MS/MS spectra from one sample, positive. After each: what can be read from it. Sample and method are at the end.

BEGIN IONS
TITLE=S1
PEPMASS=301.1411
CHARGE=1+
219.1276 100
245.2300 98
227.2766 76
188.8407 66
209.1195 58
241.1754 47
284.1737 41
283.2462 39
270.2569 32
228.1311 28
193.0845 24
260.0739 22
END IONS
Tentative composition C16H22NaO4+. This scan alone may not settle the call. Some main peaks are unassigned, so the spectrum may be mixed. RT 1869 s.

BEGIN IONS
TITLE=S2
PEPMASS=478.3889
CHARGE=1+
391.3589 100 C26H47O2+
418.3560 22
461.3763 12
406.2383 8
447.4229 8
392.3098 8
339.9744 5
419.2715 4
365.2872 4
360.2769 4
417.4731 4
443.4162 3
432.7759 3
240.9805 3
243.1094 2
132.1295 2
347.2650 2
109.0617 2
END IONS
Tentative composition C29H52NO4+. Confidence 0.66. RT 1859 s.

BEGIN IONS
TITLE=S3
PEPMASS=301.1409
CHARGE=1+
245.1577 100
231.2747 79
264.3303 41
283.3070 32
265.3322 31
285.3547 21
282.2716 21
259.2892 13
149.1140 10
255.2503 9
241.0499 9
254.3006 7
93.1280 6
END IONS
Tentative composition C16H22NaO4+. This scan alone may not settle the call. Some main peaks are unassigned, so the spectrum may be mixed. RT 1897 s.

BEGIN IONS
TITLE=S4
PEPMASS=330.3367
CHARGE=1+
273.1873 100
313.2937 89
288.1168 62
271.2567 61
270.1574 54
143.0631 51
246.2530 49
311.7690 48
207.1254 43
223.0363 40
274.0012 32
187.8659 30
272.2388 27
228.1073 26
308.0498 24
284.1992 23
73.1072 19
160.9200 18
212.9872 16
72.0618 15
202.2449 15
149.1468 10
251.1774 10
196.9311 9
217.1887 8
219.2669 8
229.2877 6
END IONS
Tentative composition C20H44NO2+. Some main peaks are unassigned, so the spectrum may be mixed. RT 1890 s.

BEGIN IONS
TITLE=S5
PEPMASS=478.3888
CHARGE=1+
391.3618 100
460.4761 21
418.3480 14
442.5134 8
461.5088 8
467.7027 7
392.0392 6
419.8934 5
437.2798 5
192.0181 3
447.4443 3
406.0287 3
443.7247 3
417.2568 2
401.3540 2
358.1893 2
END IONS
Tentative composition C29H52NO4+. This scan alone may not settle the call. RT 1968 s.

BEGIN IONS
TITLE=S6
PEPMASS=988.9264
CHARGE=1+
689.7441 100
603.6115 43
972.0247 23
577.5907 13 C39H77O2+
605.6280 12
687.7178 11
715.8046 9 C51H103+
971.3634 6
661.7440 4
575.7126 3
690.6589 3
END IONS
Ion formula C63H122NO6+; adduct and structure open. Class: Glycerolipids. This scan alone may not settle the call. Confidence 0.98. RT 1888 s.

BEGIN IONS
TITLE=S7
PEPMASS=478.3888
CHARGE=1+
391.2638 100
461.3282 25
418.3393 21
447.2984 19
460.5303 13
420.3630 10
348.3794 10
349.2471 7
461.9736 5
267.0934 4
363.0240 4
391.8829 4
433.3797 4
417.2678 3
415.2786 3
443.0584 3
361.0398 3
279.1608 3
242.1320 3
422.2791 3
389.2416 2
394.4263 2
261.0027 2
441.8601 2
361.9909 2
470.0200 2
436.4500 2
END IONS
Tentative composition C29H52NO4+. This scan alone may not settle the call. Some main peaks are unassigned, so the spectrum may be mixed. RT 1914 s.

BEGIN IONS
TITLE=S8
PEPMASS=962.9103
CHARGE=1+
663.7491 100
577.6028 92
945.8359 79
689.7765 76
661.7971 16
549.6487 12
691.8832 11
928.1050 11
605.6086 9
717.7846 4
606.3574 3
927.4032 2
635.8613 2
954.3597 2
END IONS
Tentative composition C61H120NO6+. RT 1898 s.

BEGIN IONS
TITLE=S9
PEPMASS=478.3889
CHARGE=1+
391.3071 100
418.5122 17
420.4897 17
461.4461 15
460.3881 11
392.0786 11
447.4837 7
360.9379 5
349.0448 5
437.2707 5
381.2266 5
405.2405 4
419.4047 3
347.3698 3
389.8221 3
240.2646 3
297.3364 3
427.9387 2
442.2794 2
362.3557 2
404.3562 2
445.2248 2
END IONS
Tentative composition C29H52NO4+. RT 1941 s.

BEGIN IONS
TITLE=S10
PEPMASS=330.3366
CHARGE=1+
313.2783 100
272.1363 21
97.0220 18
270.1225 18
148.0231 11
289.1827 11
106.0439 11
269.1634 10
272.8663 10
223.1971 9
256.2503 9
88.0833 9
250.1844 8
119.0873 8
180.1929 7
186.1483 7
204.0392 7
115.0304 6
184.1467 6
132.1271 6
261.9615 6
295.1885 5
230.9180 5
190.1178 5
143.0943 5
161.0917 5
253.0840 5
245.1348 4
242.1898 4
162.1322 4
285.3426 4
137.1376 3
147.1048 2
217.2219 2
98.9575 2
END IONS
Tentative composition C20H44NO2+. Some main peaks are unassigned, so the spectrum may be mixed. RT 1945 s.

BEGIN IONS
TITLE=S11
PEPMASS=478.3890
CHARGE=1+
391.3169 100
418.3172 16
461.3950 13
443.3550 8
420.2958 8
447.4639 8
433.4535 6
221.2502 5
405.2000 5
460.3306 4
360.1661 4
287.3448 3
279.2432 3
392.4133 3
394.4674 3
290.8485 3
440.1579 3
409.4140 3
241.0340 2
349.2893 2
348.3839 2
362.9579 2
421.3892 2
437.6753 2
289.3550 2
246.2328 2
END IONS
Tentative composition C29H52NO4+. RT 1885 s.

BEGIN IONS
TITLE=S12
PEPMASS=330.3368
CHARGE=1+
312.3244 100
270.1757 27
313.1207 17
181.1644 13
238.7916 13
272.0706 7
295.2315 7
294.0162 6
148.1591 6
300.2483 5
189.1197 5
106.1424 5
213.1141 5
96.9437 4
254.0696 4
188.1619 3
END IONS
Tentative composition C20H44NO2+. RT 2029 s.

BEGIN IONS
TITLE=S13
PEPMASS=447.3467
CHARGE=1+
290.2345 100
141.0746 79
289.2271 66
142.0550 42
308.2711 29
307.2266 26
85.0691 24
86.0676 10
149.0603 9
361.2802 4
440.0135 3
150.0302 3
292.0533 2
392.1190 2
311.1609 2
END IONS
Tentative composition C28H47O4+. Some main peaks are unassigned, so the spectrum may be mixed. RT 1967 s.

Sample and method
Organism or sample type: Homo sapiens
Acquired on: LTQ Orbitrap Velos
Method: positive ion mode lipidomics, LC-MS/MS
Strain: Huh7 cell line
Material: cultured cells (lipid extract)
Time: 72 h
Dose: 5 uM
Title: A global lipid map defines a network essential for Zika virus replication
